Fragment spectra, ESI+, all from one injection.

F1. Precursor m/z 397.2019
strong (>30%): 397.202 [C24H29O5+ precursor]
medium (5-30%): 253.123 [C17H17O2+] 261.128 [C19H17O+] 315.174 [C23H23O+] 379.191 [C24H27O4+]
weak (<5%): 107.086 [C8H11+] 225.092 [C15H13O2+] 231.101 [C14H15O3+] 239.107 [C16H15O2+] 246.104 263.107 [C18H15O2+] 277.122 [C19H17O2+] 278.130 [C19H18O2+•] 279.138 [C19H19O2+] 291.138 [C20H19O2+] 305.117 305.154 [C21H21O2+] 321.148 [C21H21O3+] 324.136 333.185 [C23H25O2+] 336.172 351.196 [C23H27O3+]
Call: Ion formula probably C24H29O5+. This scan alone may not settle the call. Eluted at 12.0 min.

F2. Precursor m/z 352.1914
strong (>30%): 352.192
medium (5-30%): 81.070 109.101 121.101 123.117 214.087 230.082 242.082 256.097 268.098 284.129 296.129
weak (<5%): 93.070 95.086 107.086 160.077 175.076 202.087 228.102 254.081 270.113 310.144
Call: Likely metal adduct ion. Eluted at 12.1 min.

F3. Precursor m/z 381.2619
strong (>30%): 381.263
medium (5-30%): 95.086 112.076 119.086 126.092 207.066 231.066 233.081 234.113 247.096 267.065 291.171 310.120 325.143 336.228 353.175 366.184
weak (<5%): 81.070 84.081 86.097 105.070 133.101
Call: Fragments with one fitting formula: 133.101 C10H13+, 126.092 C7H12NO+, 119.086 C9H11+, 112.076 C6H10NO+, 105.070 C8H9+, 95.086 C7H11+, 86.097 C5H12N+, 84.081 C5H10N+, 81.070 C6H9+. Often a marker: 86.097 (leucine or isoleucine immonium), 84.081 (lysine or pipecolate immonium); isomers are possible. Eluted at 11.9 min.

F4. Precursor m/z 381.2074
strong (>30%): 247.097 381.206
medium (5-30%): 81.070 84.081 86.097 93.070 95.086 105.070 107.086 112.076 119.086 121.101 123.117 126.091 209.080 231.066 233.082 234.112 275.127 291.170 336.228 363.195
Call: Likely metal adduct ion. Eluted at 11.8 min.

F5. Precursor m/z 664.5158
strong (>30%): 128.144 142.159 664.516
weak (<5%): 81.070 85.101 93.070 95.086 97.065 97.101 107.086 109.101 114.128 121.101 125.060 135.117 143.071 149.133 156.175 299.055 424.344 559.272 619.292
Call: Ranked ion formulas (unconfirmed): C39H70NO7+ (score 0.73, explains 92%). Top candidate: [M+H]+ of C39H69NO7. If C39H70NO7+: fragments: 424.344 C25H46NO4+, 156.175 C10H22N+, 149.133 C11H17+, 143.071 C7H11O3+, 142.159 C9H20N+, 128.144 C8H18N+, 125.060 C7H9O2+, 114.128 C7H16N+, 107.086 C8H11+, 97.101 C7H13+, 97.065 C6H9O+, 95.086 C7H11+, 93.070 C7H9+, 85.101 C6H13+. Eluted at 12.2 min.

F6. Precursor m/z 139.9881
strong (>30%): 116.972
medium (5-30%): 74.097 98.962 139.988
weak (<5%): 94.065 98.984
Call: Likely inorganic or metal-containing ion. Eluted at 12.0 min.

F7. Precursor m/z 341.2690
strong (>30%): 79.055 [C6H7+] 81.070 [C6H9+] 83.086 [C6H11+] 93.070 [C7H9+] 95.086 [C7H11+] 97.101 [C7H13+] 107.086 [C8H11+] 109.101 [C8H13+] 119.086 [C9H11+] 121.101 [C9H13+] 135.117 [C10H15+] 139.112 [C9H15O+] 259.206 [C18H27O+] 277.216 [C18H29O2+] 295.227 [C18H31O3+]
medium (5-30%): 91.054 [C7H7+] 97.065 [C6H9O+] 105.070 [C8H9+] 123.117 [C9H15+] 125.096 [C8H13O+] 133.101 [C10H13+] 137.096 [C9H13O+]
Call: A weak lead: FA 18:2;O2 ethyl ester, C20H36O4, [M+H]+. Eluted at 12.1 min.

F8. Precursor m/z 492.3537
strong (>30%): 84.045 [C4H6NO+] 144.066 [C6H10NO3+]
medium (5-30%): 96.045 [C5H6NO+] 126.055 [C6H8NO2+] 322.275 334.274 382.297 [C22H40NO4+] 400.307 [C22H42NO5+]
weak (<5%): 95.086 97.028 98.060 99.044
Call: Likely formula C25H49NO8 ([M+H]+, ion C25H50NO8+). Eluted at 11.9 min.
Structure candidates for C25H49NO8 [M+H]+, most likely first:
  CCCCCCCCCCCCCCCC(=O)NC1C(OCC(O)CO)OC(CO)C(O)C1O (in silico): 0.17
  none of these: 0.83

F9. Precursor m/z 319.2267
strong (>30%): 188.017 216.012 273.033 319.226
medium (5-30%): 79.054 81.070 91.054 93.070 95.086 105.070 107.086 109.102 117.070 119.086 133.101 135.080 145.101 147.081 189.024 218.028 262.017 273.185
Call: Composition C20H31O3+; not identified further. Eluted at 11.9 min.

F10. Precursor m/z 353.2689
strong (>30%): 71.086 [C5H11+] 79.055 [C6H7+] 81.070 [C6H9+] 93.070 [C7H9+] 95.086 [C7H11+] 99.081 [C6H11O+] 107.086 [C8H11+] 109.101 [C8H13+] 121.101 [C9H13+] 135.117 [C10H15+] 147.117 [C11H15+] 261.222 [C18H29O+] 279.232 [C18H31O2+] 353.269 [C21H37O4+ precursor]
medium (5-30%): 83.086 [C6H11+] 91.055 [C7H7+] 97.101 [C7H13+] 105.070 [C8H9+] 119.086 [C9H11+] 123.117 [C9H15+] 149.133 [C11H17+] 243.211 [C18H27+]
Call: Likely formula C21H38O5 ([M+H-H2O]+, ion C21H37O4+). Eluted at 12.2 min.

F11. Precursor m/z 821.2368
strong (>30%): 703.195 821.238 [C50H38NaO10+ precursor]
medium (5-30%): 585.153
weak (<5%): 91.054 [C7H7+] 331.059 704.199
Call: [M+Na]+ of C50H38O10; a weak lead is O=C(Cc1ccccc1)Oc1c(OC(=O)Cc2ccccc2)c(-c2ccc(O)cc2)c(OC(=O)Cc2ccccc2)c(OC(=O)Cc2ccccc2)c1-c1ccc(O)cc1 or something close to it. Eluted at 12.3 min.
Structure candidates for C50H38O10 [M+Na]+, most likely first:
  O=C(Cc1ccccc1)Oc1c(OC(=O)Cc2ccccc2)c(-c2ccc(O)cc2)c(OC(=O)Cc2ccccc2)c(OC(=O)Cc2ccccc2)c1-c1ccc(O)cc1: 0.39
  O=C(Cc1ccccc1)Oc1ccc(-c2c(O)c(OC(=O)Cc3ccccc3)c(-c3ccc(O)cc3)c(OC(=O)Cc3ccccc3)c2OC(=O)Cc2ccccc2)cc1 (in silico): 0.03
  none of these: 0.58

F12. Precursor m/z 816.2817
strong (>30%): 91.054 [C7H7+] 291.065 [C18H11O4+] 309.076 [C18H13O5+]
medium (5-30%): 215.034 [C12H7O4+] 263.071 [C17H11O3+] 308.068 321.076 [C19H13O5+] 399.124 [C25H19O5+]
weak (<5%): 181.102 187.039 290.057 303.065 427.118
Call: Ion formula probably C50H42NO10+. Eluted at 12.3 min.
Structure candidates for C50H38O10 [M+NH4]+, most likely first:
  O=C(Cc1ccccc1)Oc1c(OC(=O)Cc2ccccc2)c(-c2ccc(O)cc2)c(OC(=O)Cc2ccccc2)c(OC(=O)Cc2ccccc2)c1-c1ccc(O)cc1: 0.45
  none of these: 0.55

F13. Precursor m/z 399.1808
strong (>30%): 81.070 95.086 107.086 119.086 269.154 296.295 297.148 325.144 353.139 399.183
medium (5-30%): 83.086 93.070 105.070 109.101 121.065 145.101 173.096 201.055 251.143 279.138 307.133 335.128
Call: Losses from the precursor: C2H6O to 353.139. Ranked ion formulas (unconfirmed): C23H27O6+ (score 0.78, explains 93%). If C23H27O6+: assigned ions: 353.139 C21H21O5+, 335.128 C21H19O4+, 325.144 C20H21O4+, 307.133 C20H19O3+, 297.148 C19H21O3+, 279.138 C19H19O2+, 269.154 C18H21O2+, 251.143 C18H19O+, 201.055 C12H9O3+, 173.096 C12H13O+, 145.101 C11H13+, 121.065 C8H9O+, 119.086 C9H11+, 109.101 C8H13+, 107.086 C8H11+, 105.070 C8H9+, 95.086 C7H11+, 93.070 C7H9+, 83.086 C6H11+, 81.070 C6H9+. Eluted at 12.3 min.

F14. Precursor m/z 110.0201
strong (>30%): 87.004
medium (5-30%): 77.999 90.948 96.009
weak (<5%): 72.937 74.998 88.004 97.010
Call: Reads as magnesium adduct ion (MgC2H4N3O+). Eluted at 11.8 min.

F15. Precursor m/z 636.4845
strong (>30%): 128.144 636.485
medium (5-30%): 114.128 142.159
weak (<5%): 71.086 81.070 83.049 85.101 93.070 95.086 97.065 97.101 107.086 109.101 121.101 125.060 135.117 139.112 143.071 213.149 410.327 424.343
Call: Ranked ion formulas (unconfirmed): C37H66NO7+ (score 0.77, explains 100%). If C37H66NO7+: fragment formulas: 143.071 C7H11O3+, 142.159 C9H20N+, 139.112 C9H15O+, 128.144 C8H18N+, 125.060 C7H9O2+, 121.101 C9H13+, 114.128 C7H16N+, 107.086 C8H11+, 97.101 C7H13+, 97.065 C6H9O+, 95.086 C7H11+, 81.070 C6H9+, 71.086 C5H11+. Eluted at 11.8 min.

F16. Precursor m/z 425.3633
strong (>30%): 81.070 [C6H9+] 83.086 [C6H11+] 93.070 [C7H9+] 95.086 [C7H11+] 107.086 [C8H11+] 109.101 [C8H13+] 121.101 [C9H13+] 135.117 [C10H15+] 389.342 [C26H45O2+] 407.353 [C26H47O3+]
medium (5-30%): 71.086 [C5H11+] 79.054 [C6H7+] 91.054 [C7H7+] 97.101 [C7H13+] 105.070 [C8H9+] 119.086 [C9H11+] 123.117 [C9H15+] 127.112 [C8H15O+] 133.101 [C10H13+] 149.133 [C11H17+] 177.164 [C13H21+] 371.332 [C26H43O+]
Call: Composition C26H49O4+; not identified further. Likely class: Fatty Acyls. This scan alone may not settle the call. Eluted at 11.8 min.

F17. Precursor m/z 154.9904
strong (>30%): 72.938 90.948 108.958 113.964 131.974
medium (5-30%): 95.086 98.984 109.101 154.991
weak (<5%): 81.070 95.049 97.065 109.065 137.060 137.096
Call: Likely inorganic or metal-containing ion. Eluted at 12.2 min.

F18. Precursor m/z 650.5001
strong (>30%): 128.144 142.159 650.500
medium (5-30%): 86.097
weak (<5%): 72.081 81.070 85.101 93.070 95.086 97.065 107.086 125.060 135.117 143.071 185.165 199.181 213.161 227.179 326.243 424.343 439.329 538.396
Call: Fragments with one fitting formula: 142.159 C9H20N+, 128.144 C8H18N+, 125.060 C7H9O2+, 86.097 C5H12N+, 85.101 C6H13+. Eluted at 12.2 min.

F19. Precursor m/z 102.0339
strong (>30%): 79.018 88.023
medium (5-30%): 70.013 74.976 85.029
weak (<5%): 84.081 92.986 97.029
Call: Not annotated. Eluted at 11.8 min.

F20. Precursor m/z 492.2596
strong (>30%): 107.086 [C8H11+] 119.086 [C9H11+] 269.154 [C18H21O2+] 297.149 [C19H21O3+] 325.144 335.128 353.139 399.181 [C23H27O6+]
medium (5-30%): 91.054 [C7H7+] 95.086 [C7H11+] 173.060 [C11H9O2+] 175.076 [C11H11O2+] 201.055 [C12H9O3+] 251.144 [C18H19O+] 279.138 289.123 307.133 309.149 337.180 355.156 381.171 [C23H25O5+] 447.348
Call: Ion formula probably C26H38NO8+. Eluted at 12.2 min.

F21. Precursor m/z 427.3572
strong (>30%): 81.070 [C6H9+] 83.086 [C6H11+] 93.070 [C7H9+] 95.086 [C7H11+] 105.070 [C8H9+] 107.086 [C8H11+] 109.101 [C8H13+] 119.086 [C9H11+] 121.101 [C9H13+] 133.101 [C10H13+] 231.066 273.112 363.197 381.207 409.202 409.348 [C29H45O+] 427.358 [C29H47O2+ precursor]
medium (5-30%): 97.101 [C7H13+] 145.102 [C11H13+] 147.117 [C11H15+] 159.117 [C12H15+] 175.112 [C12H15O+]
Call: Likely formula C29H46O2 ([M+H]+, ion C29H47O2+). Eluted at 12.2 min.
Structure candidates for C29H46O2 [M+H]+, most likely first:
  7-Oxostigmasterol, CCC(C=CC(C)C1CCC2C3C(=O)C=C4CC(O)CCC4(C)C3CCC12C)C(C)C: 0.06
  C=C(CCC(CC)C(C)C)C1CCC2C3=CC(=O)C4CC(O)CCC4(C)C3CCC12C: 0.04
  none of these: 0.90

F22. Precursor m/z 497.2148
strong (>30%): 421.163 461.194 479.205 [C26H32NaO7+] 497.216 [C26H34NaO8+ precursor]
medium (5-30%): 225.053 [C12H10NaO3+] 301.105 [C15H18NaO5+] 377.173 [C22H26NaO4+] 409.163 417.205 [C25H30NaO4+] 435.215 [C25H32NaO5+] 439.173 [C23H28NaO7+] 453.225 [C25H34NaO6+]
weak (<5%): 81.070 95.086 227.069 251.032 258.050 327.084 343.080 405.167 415.152 423.181
Call: Ion formula probably C26H34NaO8+. Eluted at 12.2 min.

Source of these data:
Source: Solanum lycopersicum
Acquired on: Q Exactive
Sample: material: Surface; method: Scherzo column, positive ESI, Q Exactive; extract: moist swab (50% ethanol)
Dataset: Tomato Endophyte Positive Mode
